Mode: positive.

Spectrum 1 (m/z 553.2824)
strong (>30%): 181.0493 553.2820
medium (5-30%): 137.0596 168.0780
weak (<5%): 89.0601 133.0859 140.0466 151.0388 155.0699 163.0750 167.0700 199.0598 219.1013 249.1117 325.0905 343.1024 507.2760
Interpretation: Likely formula C23H46O13 ([M+Na]+, ion C23H46NaO13+). Class: Carboxylic acids and derivatives. Another ion of the same compound would help confirm this. (p = 0.81). tR 159 s.
Annotated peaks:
553.2820 C23H46NaO13+ precursor
507.2760 C22H44NaO11+ (CH2O2 lost)
249.1117 C14H17O4+
219.1013 C13H15O3+
199.0598 C9H11O5+
181.0493 C9H9O4+
168.0780 C9H12O3+•
167.0700 C9H11O3+
155.0699 C8H11O3+
151.0388 C8H7O3+
137.0596 C8H9O2+
89.0601 C4H9O2+

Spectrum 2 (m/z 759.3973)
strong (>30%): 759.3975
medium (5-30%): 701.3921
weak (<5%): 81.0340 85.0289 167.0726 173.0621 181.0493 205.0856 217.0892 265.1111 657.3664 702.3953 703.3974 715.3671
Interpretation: Fragments with one fitting formula: 85.0289 C4H5O2+, 81.0340 C5H5O+. tR 163 s.

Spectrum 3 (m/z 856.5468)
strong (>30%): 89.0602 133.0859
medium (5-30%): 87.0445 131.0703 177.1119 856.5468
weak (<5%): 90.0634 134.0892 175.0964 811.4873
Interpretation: Best ion formula, uncertain: C38H82NO19+. Class: Organooxygen compounds. (p = 0.66). tR 167 s.
Structure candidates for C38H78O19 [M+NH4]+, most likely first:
CCC(CO)(COCCOCCOCCOCCOCCOCCOCCOCCO)COCCOCCOCCOCCOCCOCCOCCOCCO (in silico) 0.08
OCCOCCOCCOCCOCCOCCOCCOCCOCCCCOCCOCCOCCOCCOCCOCCOCCOCCOCCO 0.04
none of these 0.88
Annotated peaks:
856.5468 C38H82NO19+ precursor
177.1119 C8H17O4+
175.0964 C8H15O4+
131.0703 C6H11O3+
89.0602 C4H9O2+
87.0445 C4H7O2+

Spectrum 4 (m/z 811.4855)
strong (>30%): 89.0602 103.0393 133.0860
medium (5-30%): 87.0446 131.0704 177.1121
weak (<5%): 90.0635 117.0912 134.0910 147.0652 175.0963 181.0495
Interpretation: Best ion formula, uncertain: C36H75O19+. Class: Organooxygen compounds. (p = 0.73). tR 170 s.
Annotated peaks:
177.1121 C8H17O4+
175.0963 C8H15O4+
147.0652 C6H11O4+
131.0704 C6H11O3+
103.0393 C4H7O3+
89.0602 C4H9O2+
87.0446 C4H7O2+

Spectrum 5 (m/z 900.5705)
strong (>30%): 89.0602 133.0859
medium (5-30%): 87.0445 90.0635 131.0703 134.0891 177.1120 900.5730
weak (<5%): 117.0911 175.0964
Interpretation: Best ion formula, uncertain: C40H86NO20+. (p = 0.51). tR 172 s.
Annotated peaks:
900.5730 C40H86NO20+ precursor
177.1120 C8H17O4+
175.0964 C8H15O4+
131.0703 C6H11O3+
89.0602 C4H9O2+
87.0445 C4H7O2+

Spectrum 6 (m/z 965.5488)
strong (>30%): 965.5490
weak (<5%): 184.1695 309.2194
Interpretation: The ion is C42H86NaO22+. Another ion of the same compound would help confirm this. tR 174 s.

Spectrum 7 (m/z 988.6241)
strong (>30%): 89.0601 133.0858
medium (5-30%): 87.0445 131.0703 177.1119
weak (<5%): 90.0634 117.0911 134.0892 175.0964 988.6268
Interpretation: Best ion formula, uncertain: C44H94NO22+. (p = 0.52). tR 176 s.
Structure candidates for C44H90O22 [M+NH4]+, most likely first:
OCCOCCOCCOCCOCCOCCOCCOCCOCCOCCOCCCCOCCOCCOCCOCCOCCOCCOCCOCCOCCOCCO 0.08
CCOCCOCCOCCOCCOCCOCCOCCOCCOCCOCCOCCOCCOCCOCCOCCOCCOCCOCCOCCOCCOCCO (in silico) 0.08
none of these 0.84
Annotated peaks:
988.6268 C44H94NO22+ precursor
177.1119 C8H17O4+
175.0964 C8H15O4+
131.0703 C6H11O3+
89.0601 C4H9O2+
87.0445 C4H7O2+

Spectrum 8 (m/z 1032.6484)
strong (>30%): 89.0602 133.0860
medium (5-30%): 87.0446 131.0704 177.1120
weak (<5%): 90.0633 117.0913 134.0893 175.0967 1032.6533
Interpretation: Fragments with one fitting formula: 131.0704 C6H11O3+, 89.0602 C4H9O2+, 87.0446 C4H7O2+. Commonly read as 89.0602 (polyethylene glycol unit), though other structures fit. tR 178 s.

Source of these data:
Source given for the study: drinking fountain
Acquired on: Q Exactive
Preparation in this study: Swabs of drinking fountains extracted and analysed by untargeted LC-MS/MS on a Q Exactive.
Setting: public drinking fountain
Material: drinking fountain swab
Project: Wide MS Course Human Habitat Group 5
Repository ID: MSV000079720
